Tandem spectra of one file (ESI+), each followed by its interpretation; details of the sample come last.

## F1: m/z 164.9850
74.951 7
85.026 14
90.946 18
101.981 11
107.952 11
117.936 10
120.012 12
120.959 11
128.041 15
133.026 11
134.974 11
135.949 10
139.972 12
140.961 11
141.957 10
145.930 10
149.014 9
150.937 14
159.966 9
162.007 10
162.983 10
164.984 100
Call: Likely inorganic or metal-containing ion. Observed at 14.0 min.

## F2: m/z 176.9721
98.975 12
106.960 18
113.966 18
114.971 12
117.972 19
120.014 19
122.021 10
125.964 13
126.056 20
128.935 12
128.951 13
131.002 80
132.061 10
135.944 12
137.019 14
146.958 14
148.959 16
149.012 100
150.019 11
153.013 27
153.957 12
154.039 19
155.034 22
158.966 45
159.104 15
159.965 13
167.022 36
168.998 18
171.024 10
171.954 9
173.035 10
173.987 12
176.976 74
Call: Likely inorganic or metal-containing ion. This scan alone may not settle the call. Observed at 14.0 min.

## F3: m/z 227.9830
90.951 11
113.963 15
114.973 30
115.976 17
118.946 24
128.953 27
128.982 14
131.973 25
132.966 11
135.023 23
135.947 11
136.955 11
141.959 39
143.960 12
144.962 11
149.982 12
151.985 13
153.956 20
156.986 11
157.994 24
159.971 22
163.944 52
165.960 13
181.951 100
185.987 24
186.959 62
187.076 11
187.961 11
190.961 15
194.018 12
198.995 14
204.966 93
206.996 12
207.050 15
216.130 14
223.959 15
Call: Likely inorganic or metal-containing ion. Observed at 14.1 min.

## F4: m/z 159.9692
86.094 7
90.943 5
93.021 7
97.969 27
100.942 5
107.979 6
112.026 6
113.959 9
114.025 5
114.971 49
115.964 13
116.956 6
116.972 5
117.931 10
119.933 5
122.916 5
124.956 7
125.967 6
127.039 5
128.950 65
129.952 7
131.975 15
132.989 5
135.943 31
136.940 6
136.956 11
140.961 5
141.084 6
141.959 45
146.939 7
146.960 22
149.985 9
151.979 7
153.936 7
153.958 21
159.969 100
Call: Likely inorganic or metal-containing ion. Observed at 14.1 min.

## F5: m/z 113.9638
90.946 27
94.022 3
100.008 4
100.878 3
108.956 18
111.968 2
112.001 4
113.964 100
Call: Likely inorganic or metal-containing ion. Observed at 14.2 min.

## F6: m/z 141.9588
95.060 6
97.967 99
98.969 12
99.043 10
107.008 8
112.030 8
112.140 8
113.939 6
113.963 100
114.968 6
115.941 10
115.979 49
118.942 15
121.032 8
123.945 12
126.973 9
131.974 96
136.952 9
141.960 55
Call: Likely inorganic or metal-containing ion. Observed at 14.2 min.

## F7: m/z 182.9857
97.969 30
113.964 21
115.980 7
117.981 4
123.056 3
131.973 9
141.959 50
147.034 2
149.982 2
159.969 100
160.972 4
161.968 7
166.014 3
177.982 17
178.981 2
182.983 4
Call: Likely inorganic or metal-containing ion. Observed at 14.3 min.

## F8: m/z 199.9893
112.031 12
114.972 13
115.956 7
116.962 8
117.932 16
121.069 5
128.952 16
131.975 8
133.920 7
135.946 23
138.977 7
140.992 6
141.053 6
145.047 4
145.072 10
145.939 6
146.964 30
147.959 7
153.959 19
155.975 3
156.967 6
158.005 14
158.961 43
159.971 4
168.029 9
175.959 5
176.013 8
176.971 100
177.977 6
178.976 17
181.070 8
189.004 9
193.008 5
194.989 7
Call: Likely inorganic or metal-containing ion. Observed at 14.3 min.

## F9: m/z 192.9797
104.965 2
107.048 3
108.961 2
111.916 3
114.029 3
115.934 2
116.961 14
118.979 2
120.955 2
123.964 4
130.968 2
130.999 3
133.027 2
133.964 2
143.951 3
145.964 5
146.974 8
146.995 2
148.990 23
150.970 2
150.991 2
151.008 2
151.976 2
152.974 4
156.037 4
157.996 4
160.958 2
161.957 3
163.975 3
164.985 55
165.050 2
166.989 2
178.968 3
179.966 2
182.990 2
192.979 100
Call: Likely inorganic or metal-containing ion. Observed at 14.3 min.

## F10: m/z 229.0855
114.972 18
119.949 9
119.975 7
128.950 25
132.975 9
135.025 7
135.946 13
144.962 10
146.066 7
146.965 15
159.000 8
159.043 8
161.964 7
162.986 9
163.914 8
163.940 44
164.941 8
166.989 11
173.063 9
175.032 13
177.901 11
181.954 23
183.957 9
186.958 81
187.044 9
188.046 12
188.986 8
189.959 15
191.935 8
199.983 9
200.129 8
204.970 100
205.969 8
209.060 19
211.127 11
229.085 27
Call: The ion is C14H13O3+. This scan alone may not settle the call. Much of the strong signal is not assigned to this ion. Observed at 14.3 min.

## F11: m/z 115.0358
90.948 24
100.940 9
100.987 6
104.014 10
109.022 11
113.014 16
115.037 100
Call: Likely inorganic or metal-containing ion. This scan alone may not settle the call. Observed at 14.5 min.

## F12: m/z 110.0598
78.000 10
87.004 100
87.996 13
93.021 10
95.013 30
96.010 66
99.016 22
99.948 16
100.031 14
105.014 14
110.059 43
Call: Ion formula probably C6H8NO+. This scan alone may not settle the call. Much of the strong signal is not assigned to this ion. Observed at 14.7 min.

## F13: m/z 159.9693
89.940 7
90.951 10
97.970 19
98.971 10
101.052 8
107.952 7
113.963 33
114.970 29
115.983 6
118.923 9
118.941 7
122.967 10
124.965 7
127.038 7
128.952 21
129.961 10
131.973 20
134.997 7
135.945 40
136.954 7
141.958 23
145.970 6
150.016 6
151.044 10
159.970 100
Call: Likely inorganic or metal-containing ion. Observed at 14.7 min.

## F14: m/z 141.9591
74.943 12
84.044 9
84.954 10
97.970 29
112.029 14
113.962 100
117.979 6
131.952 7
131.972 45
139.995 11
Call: Likely inorganic or metal-containing ion. Observed at 14.8 min.

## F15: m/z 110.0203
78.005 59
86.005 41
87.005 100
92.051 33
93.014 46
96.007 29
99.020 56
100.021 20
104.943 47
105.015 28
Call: Probably not a sample metabolite as such: magnesium adduct ion, MgC2H4N3O+. This scan alone may not settle the call. Observed at 14.8 min.

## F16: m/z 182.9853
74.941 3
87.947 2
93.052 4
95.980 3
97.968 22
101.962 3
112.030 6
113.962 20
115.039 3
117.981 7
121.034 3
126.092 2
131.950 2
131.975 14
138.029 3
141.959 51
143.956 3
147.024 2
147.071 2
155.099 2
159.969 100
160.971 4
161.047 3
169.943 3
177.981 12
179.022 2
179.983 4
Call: Likely inorganic or metal-containing ion. Observed at 14.8 min.

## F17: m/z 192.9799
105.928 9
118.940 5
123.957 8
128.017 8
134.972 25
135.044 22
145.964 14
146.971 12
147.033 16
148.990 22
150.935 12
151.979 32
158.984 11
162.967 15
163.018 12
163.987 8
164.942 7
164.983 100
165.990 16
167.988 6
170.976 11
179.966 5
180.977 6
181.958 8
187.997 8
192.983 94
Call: Likely inorganic or metal-containing ion. Observed at 14.9 min.

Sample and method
Organism or sample type: Mus musculus
MS platform: maXis
Study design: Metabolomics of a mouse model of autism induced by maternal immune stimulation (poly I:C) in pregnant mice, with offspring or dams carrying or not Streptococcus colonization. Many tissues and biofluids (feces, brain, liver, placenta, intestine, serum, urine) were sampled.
Run details: treatment: poly I:C, Streptococcus; material: liver
Dataset: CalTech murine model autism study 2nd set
